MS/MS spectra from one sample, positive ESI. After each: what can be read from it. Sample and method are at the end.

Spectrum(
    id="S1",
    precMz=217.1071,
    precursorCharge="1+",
    peaks={217.1073: (570, "C10H17O5+ (precursor)"), 202.1187: 105, 201.1151: 192, 199.0967: (105, "C10H15O4+ (H2O lost)"), 181.1222: 30, 173.0811: (999, "C8H13O4+ (C2H4O lost)"), 163.1120: 25, 155.0704: (964, "C8H11O3+ (C2H6O2 lost)"), 153.1277: 51, 153.0913: (63, "C9H13O2+ (CH2O2 + H2O lost)"), 135.1171: 76, 135.0806: (50, "C9H11O+ (CH6O4 lost)"), 129.0550: (131, "C6H9O3+ (C4H8O2 lost)"), 127.0757: 35, 125.0963: 23, 121.1015: 31, 113.0602: 23, 111.1172: 39, 111.0812: 33, 111.0445: (682, "C6H7O2+"), 107.0860: (56, "C8H11+"), 101.0602: (139, "C5H9O2+"), 95.0861: 28, 93.0705: (52, "C7H9+"), 89.0603: (164, "C4H9O2+"), 89.0239: 23, 85.0655: (44, "C5H9O+"), 83.0862: 34, 83.0498: (131, "C5H7O+"), 81.0706: 21, 79.0549: 24, 69.0707: (48, "C5H9+"), 67.0551: 24, 55.0551: (48, "C4H7+")}
)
[M+H]+ of C10H16O5; best candidate, uncertain: Lactone G (AA-DEG), O=C1CCCCC(=O)OCCOCCO1. Estimated probability 0.60. Retention time: 11.2 min.
Chance of each structure for C10H16O5 [M+H]+: 0.60 Lactone G (AA-DEG), O=C1CCCCC(=O)OCCOCCO1; 0.40 none of these

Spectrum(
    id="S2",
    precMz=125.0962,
    peaks={125.0965: (999, "C8H13O+ (precursor)"), 119.0606: 11, 111.0447: 25, 110.0367: 14, 109.0656: (29, "C7H9O+ (CH4 lost)"), 107.0861: (543, "C8H11+ (H2O lost)"), 107.0497: 49, 105.0704: 64, 97.1017: (80, "C7H13+ (CO lost)"), 97.0654: (251, "C6H9O+ (C2H4 lost)"), 97.0400: 56, 97.0291: 158, 95.0863: 13, 95.0499: (30, "C6H7O+ (C2H6 lost)"), 93.0341: 13, 91.0548: (89, "C7H7+ (CH6O lost)"), 84.9605: 13, 84.0451: 38, 83.0863: (176, "C6H11+ (C2H2O lost)"), 83.0499: (278, "C5H7O+ (C3H6 lost)"), 81.0707: (223, "C6H9+ (C2H4O lost)"), 81.0343: 11, 79.0550: (340, "C6H7+ (C2H6O lost)"), 79.0186: 14, 69.0707: (162, "C5H9+ (C3H4O lost)"), 69.0344: (197, "C4H5O+ (C4H8 lost)"), 67.0552: (50, "C5H7+ (C3H6O lost)"), 65.0394: 11, 57.0344: (30, "C3H5O+ (C5H8 lost)"), 55.0552: (220, "C4H7+ (C4H6O lost)"), 55.0189: (70, "C3H3O+ (C5H10 lost)"), 54.0348: 148, 53.0395: 13}
)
C8H13O+; most likely C8H12O as [M+H]+. No structure assigned. Estimated probability 0.76. Retention time: 11.2 min.
Chance of each structure for C8H12O [M+H]+: 0.05 2,4-dimethylcyclohex-2-en-1-one, CC1=CC(C)CCC1=O; 0.05 3,4-dimethylcyclohex-2-en-1-one, CC1=CC(=O)CCC1C; 0.03 1-(5-methylcyclopenten-1-yl)ethanone, CC(=O)C1=CCCC1C; 0.03 2,3-Dimethyl-2-cyclohexen-1-one, CC1=C(C)C(=O)CCC1; 0.84 none of these

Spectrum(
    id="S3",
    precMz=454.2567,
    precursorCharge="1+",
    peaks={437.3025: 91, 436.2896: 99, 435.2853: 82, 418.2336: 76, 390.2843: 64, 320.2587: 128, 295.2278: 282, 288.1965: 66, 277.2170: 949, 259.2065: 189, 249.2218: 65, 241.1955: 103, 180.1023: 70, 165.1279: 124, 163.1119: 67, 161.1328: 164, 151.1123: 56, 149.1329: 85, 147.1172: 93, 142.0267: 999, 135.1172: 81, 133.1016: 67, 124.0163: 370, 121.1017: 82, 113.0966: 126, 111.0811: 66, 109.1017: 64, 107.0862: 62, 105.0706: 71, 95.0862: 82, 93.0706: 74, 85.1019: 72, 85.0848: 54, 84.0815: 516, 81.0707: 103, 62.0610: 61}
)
By mass alone: 161.1328 C12H17+, 149.1329 C11H17+, 147.1172 C11H15+, 135.1172 C10H15+, 133.1016 C10H13+, 121.1017 C9H13+, 113.0966 C7H13O+, 111.0811 C7H11O+, 109.1017 C8H13+, 107.0862 C8H11+, 105.0706 C8H9+, 95.0862 C7H11+, 93.0706 C7H9+, 85.1019 C6H13+, 84.0815 C5H10N+, 81.0707 C6H9+, 62.0610 C2H8NO+. Formula candidates: C20H41NO8P+, score 0.33. Retention time: 11.2 min.

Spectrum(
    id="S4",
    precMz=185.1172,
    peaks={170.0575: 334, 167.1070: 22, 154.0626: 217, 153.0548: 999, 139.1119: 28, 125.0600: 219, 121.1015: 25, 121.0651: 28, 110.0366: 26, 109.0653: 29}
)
Composition C10H17O3+; not identified further. Much of the strong signal is not assigned to this ion. Retention time: 11.0 min.

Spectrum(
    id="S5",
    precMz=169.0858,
    peaks={169.0866: (167, "C9H13O3+ (precursor)"), 151.1120: 280, 151.0756: (90, "C9H11O2+ (H2O lost)"), 151.0396: 177, 141.0913: 35, 141.0553: 31, 133.1014: 240, 127.0756: (84, "C7H11O2+ (C2H2O lost)"), 127.0392: (50, "C6H7O3+ (C3H6 lost)"), 125.0963: (69, "C8H13O+ (CO2 lost)"), 125.0601: (96, "C7H9O2+ (C2H4O lost)"), 123.1172: 254, 123.0808: (379, "C8H11O+ (CH2O2 lost)"), 113.0601: (126, "C6H9O2+ (C3H4O lost)"), 111.0807: (60, "C7H11O+ (C2H2O2 lost)"), 111.0445: (213, "C6H7O2+ (C3H6O lost)"), 109.1017: 366, 109.0652: (999, "C7H9O+ (C2H4O2 lost)"), 109.0295: (43, "C6H5O2+ (C3H8O lost)"), 107.0860: (366, "C8H11+ (CH2O3 lost)"), 105.0704: (76, "C8H9+ (CH2O2 + H2O lost)"), 99.0810: (66, "C6H11O+ (C3H2O2 lost)"), 95.0861: (482, "C7H11+ (C2H2O3 lost)"), 95.0498: (46, "C6H7O+ (C3H6O2 lost)"), 93.0705: (123, "C7H9+ (C2H4O3 lost)"), 93.0341: (79, "C6H5O+ (C3H8O2 lost)"), 91.0548: (48, "C7H7+ (C2H6O3 lost)"), 85.0655: (64, "C5H9O+ (C4H4O2 lost)"), 85.0291: 37, 83.0862: (55, "C6H11+ (C3H2O3 lost)"), 81.0706: (486, "C6H9+ (C3H4O3 lost)"), 79.0549: (65, "C6H7+ (C3H6O3 lost)"), 71.0500: (55, "C4H7O+ (C5H6O2 lost)"), 69.0707: (106, "C5H9+"), 67.0551: (122, "C5H7+"), 57.0345: 33}
)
C9H13O3+; most likely C9H12O3 as [M+H]+. No structure assigned. This scan alone may not settle the call. Estimated probability 0.72. Retention time: 11.3 min.

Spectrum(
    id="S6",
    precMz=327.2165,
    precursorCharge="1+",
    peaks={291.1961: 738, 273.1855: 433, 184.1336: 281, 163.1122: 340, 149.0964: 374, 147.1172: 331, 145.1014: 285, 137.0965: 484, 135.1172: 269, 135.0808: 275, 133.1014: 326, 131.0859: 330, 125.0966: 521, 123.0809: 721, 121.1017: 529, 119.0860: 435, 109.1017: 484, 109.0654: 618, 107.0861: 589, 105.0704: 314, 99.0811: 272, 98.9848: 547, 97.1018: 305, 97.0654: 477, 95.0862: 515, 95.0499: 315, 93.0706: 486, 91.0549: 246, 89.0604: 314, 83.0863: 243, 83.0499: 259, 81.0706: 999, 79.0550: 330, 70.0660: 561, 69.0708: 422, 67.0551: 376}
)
Losses from the precursor: 2 H2O to 291.1961, 3 H2O to 273.1855. By mass alone: 147.1172 C11H15+, 135.1172 C10H15+, 133.1014 C10H13+, 121.1017 C9H13+, 119.0860 C9H11+, 109.1017 C8H13+, 109.0654 C7H9O+, 107.0861 C8H11+, 105.0704 C8H9+, 99.0811 C6H11O+, 97.1018 C7H13+, 97.0654 C6H9O+, 95.0862 C7H11+, 95.0499 C6H7O+, 93.0706 C7H9+, 91.0549 C7H7+, 89.0604 C4H9O2+, 83.0863 C6H11+, 83.0499 C5H7O+, 81.0706 C6H9+, 79.0550 C6H7+, 70.0660 C4H8N+, 69.0708 C5H9+, 67.0551 C5H7+. Retention time: 11.2 min.

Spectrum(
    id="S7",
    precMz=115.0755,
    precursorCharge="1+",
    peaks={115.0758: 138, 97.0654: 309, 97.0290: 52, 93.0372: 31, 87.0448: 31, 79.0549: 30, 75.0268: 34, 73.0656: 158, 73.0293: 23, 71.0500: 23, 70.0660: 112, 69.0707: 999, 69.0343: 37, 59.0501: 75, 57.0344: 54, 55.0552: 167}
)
Losses from the precursor: H2O to 97.0654, C2H2O to 73.0656, CH2O2 to 69.0707, C2H4O2 to 55.0552. By mass alone: 97.0654 C6H9O+, 73.0656 C4H9O+, 70.0660 C4H8N+, 69.0707 C5H9+, 59.0501 C3H7O+, 57.0344 C3H5O+, 55.0552 C4H7+. Retention time: 11.2 min.

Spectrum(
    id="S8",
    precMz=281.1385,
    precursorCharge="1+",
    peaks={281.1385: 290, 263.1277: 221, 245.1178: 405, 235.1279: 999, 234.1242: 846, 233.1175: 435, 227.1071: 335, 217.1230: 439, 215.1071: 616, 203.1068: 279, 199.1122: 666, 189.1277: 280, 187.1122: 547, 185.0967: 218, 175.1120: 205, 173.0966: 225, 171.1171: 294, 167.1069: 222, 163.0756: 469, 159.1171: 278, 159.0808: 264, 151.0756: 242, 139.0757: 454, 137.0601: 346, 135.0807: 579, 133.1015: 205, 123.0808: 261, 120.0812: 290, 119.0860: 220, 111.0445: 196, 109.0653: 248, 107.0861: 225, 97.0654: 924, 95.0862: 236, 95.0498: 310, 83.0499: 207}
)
Losses from the precursor: 2 H2O to 245.1178, 3 H2O to 227.1071, CH2O2 + H2O to 217.1230, C6H10O4 to 135.0807. By mass alone: 171.1171 C13H15+, 159.1171 C12H15+, 133.1015 C10H13+, 120.0812 C8H10N+, 119.0860 C9H11+, 109.0653 C7H9O+, 107.0861 C8H11+, 97.0654 C6H9O+, 95.0862 C7H11+, 95.0498 C6H7O+, 83.0499 C5H7O+. Retention time: 11.0 min.

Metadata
Source given for the study: C57BL/6
Mass spectrometer: Q-Exactive
Study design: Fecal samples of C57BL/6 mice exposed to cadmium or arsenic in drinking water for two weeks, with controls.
Method: nanoLC Q-Exactive positive DDA
Study: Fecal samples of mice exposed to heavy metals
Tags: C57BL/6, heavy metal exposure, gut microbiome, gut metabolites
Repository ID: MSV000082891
